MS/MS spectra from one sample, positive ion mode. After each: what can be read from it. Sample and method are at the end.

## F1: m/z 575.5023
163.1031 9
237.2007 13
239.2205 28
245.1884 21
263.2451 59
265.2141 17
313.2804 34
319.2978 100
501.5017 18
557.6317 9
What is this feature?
Ion formula C37H67O4+; adduct and structure open. This scan alone may not settle the call. RT = 3865 s

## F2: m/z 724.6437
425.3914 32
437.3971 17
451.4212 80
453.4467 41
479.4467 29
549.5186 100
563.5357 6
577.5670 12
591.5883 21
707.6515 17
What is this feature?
Ion formula C44H86NO6+; adduct and structure open. This scan alone may not settle the call. Much of the strong signal is not assigned to this ion. RT = 3974 s

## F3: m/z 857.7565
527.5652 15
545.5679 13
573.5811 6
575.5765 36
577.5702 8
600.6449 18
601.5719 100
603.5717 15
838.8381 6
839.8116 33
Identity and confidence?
Best ion formula, uncertain: C55H101O6+. This scan alone may not settle the call. RT = 3969 s

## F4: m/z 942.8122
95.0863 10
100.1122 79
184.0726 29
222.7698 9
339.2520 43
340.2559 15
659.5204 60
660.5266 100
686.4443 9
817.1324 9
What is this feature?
Small ions: 100.1122 C6H14N+, 95.0863 C7H11+. RT = 3898 s

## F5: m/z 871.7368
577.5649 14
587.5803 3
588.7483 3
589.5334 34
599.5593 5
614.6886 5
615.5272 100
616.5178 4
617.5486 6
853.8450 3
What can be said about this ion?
Best ion formula, uncertain: C53H100NaO7+. This scan alone may not settle the call. RT = 3966 s

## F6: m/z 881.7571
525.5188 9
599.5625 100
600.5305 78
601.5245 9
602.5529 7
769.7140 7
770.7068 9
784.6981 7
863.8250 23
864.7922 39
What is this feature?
Best ion formula, uncertain: C57H101O6+. RT = 3930 s.
Peak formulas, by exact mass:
599.5625: C37H75O5+

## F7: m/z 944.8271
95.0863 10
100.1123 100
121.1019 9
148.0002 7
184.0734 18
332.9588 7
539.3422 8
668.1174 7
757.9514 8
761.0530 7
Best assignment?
Small ions: 121.1019 C9H13+, 100.1123 C6H14N+, 95.0863 C7H11+. RT = 3926 s

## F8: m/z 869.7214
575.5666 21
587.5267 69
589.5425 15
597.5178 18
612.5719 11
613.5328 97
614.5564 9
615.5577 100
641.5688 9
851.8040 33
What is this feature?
Best ion formula, uncertain: C53H98NaO7+. RT = 3894 s.
Peak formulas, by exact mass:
587.5267: C35H71O6+
589.5425: C35H73O6+
615.5577: C37H75O6+
641.5688: C39H77O6+

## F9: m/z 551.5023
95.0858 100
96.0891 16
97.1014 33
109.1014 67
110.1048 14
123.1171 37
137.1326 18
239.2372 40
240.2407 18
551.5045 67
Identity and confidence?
Ion formula C35H67O4+; adduct and structure open. Class: Glycerolipids. Estimated probability 1.00. RT = 3842 s.
Peak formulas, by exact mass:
95.0858: C7H11+
97.1014: C7H13+
109.1014: C8H13+
123.1171: C9H15+
137.1326: C10H17+
239.2372: C16H31O+
551.5045: C35H67O4+ precursor

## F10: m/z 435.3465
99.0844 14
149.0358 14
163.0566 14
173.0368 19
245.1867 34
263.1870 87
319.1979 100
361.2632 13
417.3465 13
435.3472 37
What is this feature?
Ion formula C27H47O4+; adduct and structure open. This scan alone may not settle the call. Much of the strong signal is not assigned to this ion. RT = 3875 s

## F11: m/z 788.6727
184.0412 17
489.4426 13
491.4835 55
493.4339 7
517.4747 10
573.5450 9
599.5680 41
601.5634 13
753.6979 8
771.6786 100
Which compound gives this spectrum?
Ion formula C49H90NO6+; adduct and structure open. This scan alone may not settle the call. RT = 3970 s

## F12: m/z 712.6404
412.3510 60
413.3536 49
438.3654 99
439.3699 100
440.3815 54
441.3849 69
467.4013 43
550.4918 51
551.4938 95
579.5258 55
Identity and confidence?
Best ion formula, uncertain: C43H86NO6+. This scan alone may not settle the call. RT = 3928 s

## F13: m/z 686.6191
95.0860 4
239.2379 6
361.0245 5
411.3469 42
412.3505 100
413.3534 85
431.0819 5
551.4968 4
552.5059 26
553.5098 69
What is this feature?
Best ion formula, uncertain: C41H82NO6+. The selected precursor is its M+2 isotope peak. RT = 3935 s

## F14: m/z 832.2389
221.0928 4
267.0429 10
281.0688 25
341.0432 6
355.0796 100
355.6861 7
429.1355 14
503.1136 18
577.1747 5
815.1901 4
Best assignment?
Reads as siloxane background ion. This scan alone may not settle the call. Estimated probability 0.93. RT = 3860 s

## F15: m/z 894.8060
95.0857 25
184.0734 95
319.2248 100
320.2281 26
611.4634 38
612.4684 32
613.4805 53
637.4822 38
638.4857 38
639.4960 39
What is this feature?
Small ions: 95.0857 C7H11+. RT = 3960 s

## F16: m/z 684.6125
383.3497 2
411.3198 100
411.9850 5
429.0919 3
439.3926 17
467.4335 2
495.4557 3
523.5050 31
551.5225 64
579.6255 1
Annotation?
Ion formula C41H82NO6+; adduct and structure open. This scan alone may not settle the call. Much of the strong signal is not assigned to this ion. RT = 3926 s

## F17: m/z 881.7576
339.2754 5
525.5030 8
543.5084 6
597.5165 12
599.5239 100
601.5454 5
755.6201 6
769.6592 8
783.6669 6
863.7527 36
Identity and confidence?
Ion C57H101O6+, likely [M+H]+ of C57H100O6; structure open. This scan alone may not settle the call. Estimated probability 0.88. RT = 3959 s.
Peak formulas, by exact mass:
525.5030: C37H65O+
599.5239: C36H71O6+
755.6201: C48H83O6+
783.6669: C54H87O3+ (loss of C3H14O3)
863.7527: C57H99O5+ (loss of H2O)

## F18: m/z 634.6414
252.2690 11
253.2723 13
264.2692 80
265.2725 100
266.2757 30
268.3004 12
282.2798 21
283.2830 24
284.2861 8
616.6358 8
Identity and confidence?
Best ion formula, uncertain: C42H82NO2+. The selected precursor is its M+2 isotope peak. RT = 3898 s

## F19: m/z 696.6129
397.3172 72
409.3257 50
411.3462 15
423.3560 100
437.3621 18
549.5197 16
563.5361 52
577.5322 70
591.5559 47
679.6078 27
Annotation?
Ion formula C42H82NO6+; adduct and structure open. This scan alone may not settle the call. RT = 3890 s

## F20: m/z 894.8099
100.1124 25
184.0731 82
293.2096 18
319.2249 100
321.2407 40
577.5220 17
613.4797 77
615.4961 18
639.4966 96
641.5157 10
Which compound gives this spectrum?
Small ions: 100.1124 C6H14N+. RT = 4019 s

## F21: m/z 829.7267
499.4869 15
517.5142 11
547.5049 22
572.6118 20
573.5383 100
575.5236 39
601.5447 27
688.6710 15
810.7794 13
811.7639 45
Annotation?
Ion formula C53H97O6+; adduct and structure open. This scan alone may not settle the call. Much of the strong signal is not assigned to this ion. RT = 3897 s

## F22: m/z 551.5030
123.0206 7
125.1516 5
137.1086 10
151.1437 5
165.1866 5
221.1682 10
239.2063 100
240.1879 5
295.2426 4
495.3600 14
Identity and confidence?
Ion formula C35H67O4+; adduct and structure open. This scan alone may not settle the call. RT = 3850 s

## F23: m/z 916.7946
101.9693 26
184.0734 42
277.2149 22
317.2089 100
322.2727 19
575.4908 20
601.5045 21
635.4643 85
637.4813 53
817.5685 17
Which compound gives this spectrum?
Not annotated. RT = 3934 s

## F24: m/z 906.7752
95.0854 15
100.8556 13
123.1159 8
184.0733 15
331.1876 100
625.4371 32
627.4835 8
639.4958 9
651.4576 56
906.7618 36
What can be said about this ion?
Small ions: 95.0854 C7H11+. RT = 3920 s

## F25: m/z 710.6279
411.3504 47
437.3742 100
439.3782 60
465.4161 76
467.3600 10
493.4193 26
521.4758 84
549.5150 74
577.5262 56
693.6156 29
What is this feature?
Best ion formula, uncertain: C43H84NO6+. RT = 3925 s

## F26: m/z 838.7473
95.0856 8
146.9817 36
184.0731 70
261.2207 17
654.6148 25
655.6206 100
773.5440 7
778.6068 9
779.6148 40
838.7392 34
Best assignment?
Small ions: 95.0856 C7H11+. RT = 3933 s

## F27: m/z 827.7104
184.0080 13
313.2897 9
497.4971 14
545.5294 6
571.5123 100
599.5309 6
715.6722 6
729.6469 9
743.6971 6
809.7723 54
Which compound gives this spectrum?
Best ion formula, uncertain: C53H95O6+. RT = 3890 s

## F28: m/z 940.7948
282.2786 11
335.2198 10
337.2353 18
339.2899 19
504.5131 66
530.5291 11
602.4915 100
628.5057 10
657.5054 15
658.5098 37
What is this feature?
Best ion formula, uncertain: C59H106NO7+. Estimated probability 0.59. RT = 3929 s.
Peak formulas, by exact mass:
282.2786: C18H36NO+
339.2899: C21H39O3+
504.5131: C34H66NO+
530.5291: C36H68NO+
602.4915: C38H66O5+•
628.5057: C40H68O5+•

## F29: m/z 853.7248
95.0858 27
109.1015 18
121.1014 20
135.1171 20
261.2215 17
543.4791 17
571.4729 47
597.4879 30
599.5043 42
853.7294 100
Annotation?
Best ion formula, uncertain: C55H97O6+. RT = 3866 s.
Peak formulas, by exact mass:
95.0858: C7H11+
109.1015: C8H13+
121.1014: C9H13+
135.1171: C10H15+
261.2215: C18H29O+
543.4791: C36H63O3+
571.4729: C37H63O4+
597.4879: C39H65O4+
599.5043: C39H67O4+
853.7294: C55H97O6+ precursor

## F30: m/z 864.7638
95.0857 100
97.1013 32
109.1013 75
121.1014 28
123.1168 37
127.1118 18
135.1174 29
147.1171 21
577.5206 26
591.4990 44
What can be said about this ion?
Best ion formula, uncertain: C53H102NO7+. RT = 4012 s.
Peak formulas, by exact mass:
95.0857: C7H11+
97.1013: C7H13+
109.1013: C8H13+
121.1014: C9H13+
123.1168: C9H15+
127.1118: C8H15O+
135.1174: C10H15+
147.1171: C11H15+
577.5206: C37H69O4+
591.4990: C37H67O5+

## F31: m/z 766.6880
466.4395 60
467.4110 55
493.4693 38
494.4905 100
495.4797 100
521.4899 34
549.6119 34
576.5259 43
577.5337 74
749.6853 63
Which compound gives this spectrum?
Ion formula C47H92NO6+; adduct and structure open. This scan alone may not settle the call. RT = 4020 s

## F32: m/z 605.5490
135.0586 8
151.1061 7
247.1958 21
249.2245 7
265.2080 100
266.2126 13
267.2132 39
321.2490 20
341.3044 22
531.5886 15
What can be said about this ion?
Best ion formula, uncertain: C39H73O4+. RT = 3960 s

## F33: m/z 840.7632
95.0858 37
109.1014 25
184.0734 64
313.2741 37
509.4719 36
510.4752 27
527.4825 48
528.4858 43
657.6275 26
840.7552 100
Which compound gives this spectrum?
Small ions: 109.1014 C8H13+, 95.0858 C7H11+. RT = 3978 s

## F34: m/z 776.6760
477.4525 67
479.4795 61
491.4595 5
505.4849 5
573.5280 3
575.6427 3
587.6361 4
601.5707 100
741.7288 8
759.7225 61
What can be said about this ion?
Ion formula C48H90NO6+; adduct and structure open. This scan alone may not settle the call. RT = 4001 s

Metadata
Source: Mus musculus
Mass spectrometer: LTQ Orbitrap Velos Pro
Time: 1 days
Method: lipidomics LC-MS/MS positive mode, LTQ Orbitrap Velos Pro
Material: lung
Title: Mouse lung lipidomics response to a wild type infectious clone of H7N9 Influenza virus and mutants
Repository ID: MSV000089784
